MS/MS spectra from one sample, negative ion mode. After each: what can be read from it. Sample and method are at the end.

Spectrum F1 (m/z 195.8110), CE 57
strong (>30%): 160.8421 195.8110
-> Likely inorganic or metal-containing ion. A better scan would help confirm this. RT 436 s.

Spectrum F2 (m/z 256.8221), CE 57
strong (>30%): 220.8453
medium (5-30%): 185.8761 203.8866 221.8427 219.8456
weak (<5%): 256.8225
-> Likely inorganic or metal-containing ion. RT 437 s.

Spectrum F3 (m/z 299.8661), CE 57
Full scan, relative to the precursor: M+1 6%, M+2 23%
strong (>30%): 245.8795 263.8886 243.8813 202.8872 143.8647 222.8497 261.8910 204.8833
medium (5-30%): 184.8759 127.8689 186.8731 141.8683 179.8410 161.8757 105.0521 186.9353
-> Likely inorganic or metal-containing ion. RT 437 s.

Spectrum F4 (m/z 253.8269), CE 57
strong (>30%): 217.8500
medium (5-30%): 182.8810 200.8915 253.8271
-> Likely inorganic or metal-containing ion. RT 437 s.

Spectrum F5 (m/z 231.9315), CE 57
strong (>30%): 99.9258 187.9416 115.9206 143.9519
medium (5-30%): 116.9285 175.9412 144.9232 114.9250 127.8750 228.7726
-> Likely inorganic or metal-containing ion. RT 438 s.

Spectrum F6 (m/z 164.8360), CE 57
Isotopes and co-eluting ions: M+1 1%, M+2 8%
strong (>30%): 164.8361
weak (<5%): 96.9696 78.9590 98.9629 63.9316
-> Likely inorganic or metal-containing ion. RT 438 s.

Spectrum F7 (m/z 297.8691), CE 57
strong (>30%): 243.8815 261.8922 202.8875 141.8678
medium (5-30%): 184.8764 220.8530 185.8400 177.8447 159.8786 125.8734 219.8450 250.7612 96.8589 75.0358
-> Likely inorganic or metal-containing ion. RT 438 s.

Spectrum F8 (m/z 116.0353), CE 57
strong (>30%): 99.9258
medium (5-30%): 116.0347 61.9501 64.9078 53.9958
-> Ion formula C4H6NO3-; adduct and structure open. Much of the strong signal is not assigned to this ion. The spectrum may be mixed. RT 439 s.

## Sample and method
Source: Homo sapiens; Rickettsia parkeri
Instrument: Thermo Q Exactive HF hybrid Orbitrap
Preparation in this study: Cells washed in PBS, scraped, extracted in ice-cold methanol with internal lipid standards; HILIC metabolomics and lipidomics on Q Exactive HF, positive and negative mode separately, full MS-ddMS2.
Strain: A549
Treatment: Rickettsia parkeri infection
Material: A549 cells
Time: 4 days
Sample: genotype: Rickettsia parkeri & human
Title: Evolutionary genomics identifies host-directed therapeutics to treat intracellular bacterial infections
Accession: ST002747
